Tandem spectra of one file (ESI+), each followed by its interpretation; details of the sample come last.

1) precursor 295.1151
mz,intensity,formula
84.961,106,
86.097,27,
87.045,28,
116.072,112,C5H10NO2+
134.081,295,C5H12NO3+
136.063,999,C7H8N2O+•
136.077,145,
137.066,43,
158.929,36,
162.041,542,C6H4N5O+
163.046,28,
176.940,46,
194.046,27,
204.933,129,
209.044,37,
214.920,24,
222.042,27,
222.946,42,
232.928,612,
233.014,41,
250.939,476,
254.914,23,
Interpretation: C11H15N6O4+; most likely C11H14N6O4 as [M+H]+. No structure assigned. A better scan would help confirm this. Retention time: 1.7 min.
Ranked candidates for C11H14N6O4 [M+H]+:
  0.19 COC(=O)C(NC(=O)Nc1ncnc2nc[nH]c12)C(C)O (in silico)
  0.81 other

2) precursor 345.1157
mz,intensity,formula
86.097,55,
89.060,384,C4H9O2+
133.086,280,C6H13O3+
134.090,28,
147.046,142,
164.036,100,
165.042,20,
165.057,87,
177.115,55,
183.063,999,C7H12NaO4+
184.066,116,
185.045,95,C8H9O5+
327.201,97,
345.116,502,C13H22NaO9+ (precursor)
Interpretation: C13H22NaO9+; most likely C13H22O9 as [M+Na]+. No structure assigned. Retention time: 1.8 min.

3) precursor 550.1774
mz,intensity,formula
81.034,61,C5H5O+
85.029,202,C4H5O2+
109.029,116,C6H5O2+
127.040,175,
138.056,92,C7H8NO2+
139.065,125,
140.071,999,C7H10NO2+
141.075,54,
145.050,43,C6H9O4+
150.056,34,
164.071,301,C9H10NO2+
182.081,276,C9H12NO3+
206.084,191,
266.105,57,
284.112,474,C13H18NO6+
302.128,175,
326.125,38,
370.121,44,
388.124,327,C16H22NO10+
389.127,33,
417.235,32,
550.184,53,
Interpretation: Tentative composition C22H32NO15+. Retention time: 1.8 min.

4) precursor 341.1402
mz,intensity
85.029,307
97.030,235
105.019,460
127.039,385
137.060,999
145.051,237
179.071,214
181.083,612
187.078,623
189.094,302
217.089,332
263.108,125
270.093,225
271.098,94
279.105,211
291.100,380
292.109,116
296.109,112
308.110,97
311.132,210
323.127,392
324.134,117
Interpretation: Tentative composition C20H21O5+. Retention time: 1.8 min.

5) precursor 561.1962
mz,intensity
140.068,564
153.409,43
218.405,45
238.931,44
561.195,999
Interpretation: Tentative composition C26H34NaO12+. This ion alone may not settle the call. Retention time: 1.9 min.

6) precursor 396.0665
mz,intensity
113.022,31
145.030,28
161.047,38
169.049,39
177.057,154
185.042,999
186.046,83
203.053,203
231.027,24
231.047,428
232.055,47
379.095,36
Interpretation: Candidate ion formulas, none certain: C16H15FN3O6S+ (96% of fragment height). Retention time: 1.9 min.

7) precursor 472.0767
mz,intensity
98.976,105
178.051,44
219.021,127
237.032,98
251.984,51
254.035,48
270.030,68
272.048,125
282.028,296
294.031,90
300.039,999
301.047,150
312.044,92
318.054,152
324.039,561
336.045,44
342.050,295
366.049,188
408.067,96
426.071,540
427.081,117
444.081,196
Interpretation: Mass differences fit CO to 444.081, CH2O2 to 426.071. Candidate ion formulas, none certain: C21H20ClNNaO8+ (93% of fragment height). Retention time: 1.9 min.

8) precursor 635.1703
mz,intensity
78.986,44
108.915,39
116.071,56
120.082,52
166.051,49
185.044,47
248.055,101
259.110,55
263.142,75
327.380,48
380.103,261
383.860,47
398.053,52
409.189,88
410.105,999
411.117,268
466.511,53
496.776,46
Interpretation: By mass alone: 120.082 C8H10N+, 116.071 C5H10NO2+. Candidate ion formulas, none certain: C21H36N2O18P+ (77% of fragment height); C26H32N2NaO15+ (77% of fragment height). Retention time: 1.9 min.

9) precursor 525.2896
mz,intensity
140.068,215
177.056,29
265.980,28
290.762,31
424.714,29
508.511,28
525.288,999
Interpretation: The ion is C22H46NaO12+. This ion alone may not settle the call. Retention time: 2.3 min.

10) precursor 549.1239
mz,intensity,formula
166.050,104,
286.046,50,
301.070,999,C16H13O6+
302.073,209,
303.081,23,
Interpretation: [M+H]+ of C25H24O14; a weak lead is Luteolin 4'-methyl ether 7-(6''-malonylglucoside), COc1ccc(-c2cc(=O)c3c(O)cc(OC4OC(COC(=O)CC(=O)O)C(O)C(O)C4O)cc3o2)cc1O or something close to it. Retention time: 2.3 min.
Ranked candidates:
  0.17 Luteolin 4'-methyl ether 7-(6''-malonylglucoside), COc1ccc(-c2cc(=O)c3c(O)cc(OC4OC(COC(=O)CC(=O)O)C(O)C(O)C4O)cc3o2)cc1O as [M+H]+
  0.06 Chrysoeriol 7-O-(6''-malonyl-glucoside), COc1cc(-c2cc(=O)c3c(O)cc(OC4OC(COC(=O)CC(=O)O)C(O)C(O)C4O)cc3o2)ccc1O as [M+H]+
  0.05 Peonidin 3-(6''-malonyl-glucoside), COc1cc(-c2[o+]c3cc(O)cc(O)c3cc2OC2OC(COC(=O)CC(=O)O)C(O)C(O)C2O)ccc1O as [M]+
  0.72 other

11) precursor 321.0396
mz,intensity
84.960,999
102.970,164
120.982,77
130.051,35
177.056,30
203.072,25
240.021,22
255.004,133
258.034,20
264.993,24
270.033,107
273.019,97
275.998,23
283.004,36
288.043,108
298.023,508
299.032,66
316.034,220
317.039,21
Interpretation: Probably not a sample metabolite as such: calcium adduct ion, CaC12H13N2O6+. Retention time: 2.5 min.

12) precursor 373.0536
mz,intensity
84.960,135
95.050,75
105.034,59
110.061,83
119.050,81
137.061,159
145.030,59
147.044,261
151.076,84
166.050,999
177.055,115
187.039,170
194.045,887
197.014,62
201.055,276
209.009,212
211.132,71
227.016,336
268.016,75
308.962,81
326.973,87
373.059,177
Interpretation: Tentative composition C16H14NaO9+. This ion alone may not settle the call. Much of the strong signal is not assigned to this ion. Retention time: 2.5 min.

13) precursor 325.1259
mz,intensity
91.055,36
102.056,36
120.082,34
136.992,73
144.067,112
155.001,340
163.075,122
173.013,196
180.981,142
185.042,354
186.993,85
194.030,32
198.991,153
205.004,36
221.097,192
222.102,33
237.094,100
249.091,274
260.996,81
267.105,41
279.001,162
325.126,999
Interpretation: Probably not a sample metabolite as such: calcium adduct ion, CaC14H25N2O2S+. Retention time: 2.6 min.

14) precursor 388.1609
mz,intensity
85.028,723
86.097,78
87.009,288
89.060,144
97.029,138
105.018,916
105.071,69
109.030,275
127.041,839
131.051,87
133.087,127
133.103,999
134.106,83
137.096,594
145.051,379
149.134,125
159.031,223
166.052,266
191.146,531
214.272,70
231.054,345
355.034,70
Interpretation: The ion is C17H26NO9+. A better scan would help confirm this. Retention time: 2.7 min.

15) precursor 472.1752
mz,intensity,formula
84.045,59,C4H6NO+
86.097,42,C5H12N+
112.041,140,
130.050,999,C5H8NO3+
163.077,42,
167.018,160,C4H7O7+
197.066,186,C6H13O7+
223.082,64,C8H15O7+
240.109,159,C8H18NO7+
251.076,52,C9H15O8+
343.139,199,C16H23O8+
344.137,53,C12H26NO8S+
401.876,42,
423.353,43,
447.348,39,
Interpretation: Tentative composition C20H30N3O8S+. Retention time: 2.8 min.

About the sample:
Organism or sample type: Zea mays with Bacillus subtilis
MS platform: Q-Exactive
Preparation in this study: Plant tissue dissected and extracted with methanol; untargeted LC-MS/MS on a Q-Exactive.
Extract: methanol
Material: corn plant tissue
Treatment: Bacillus subtilis inoculation
Study: Corn-Bacillus Interaction V
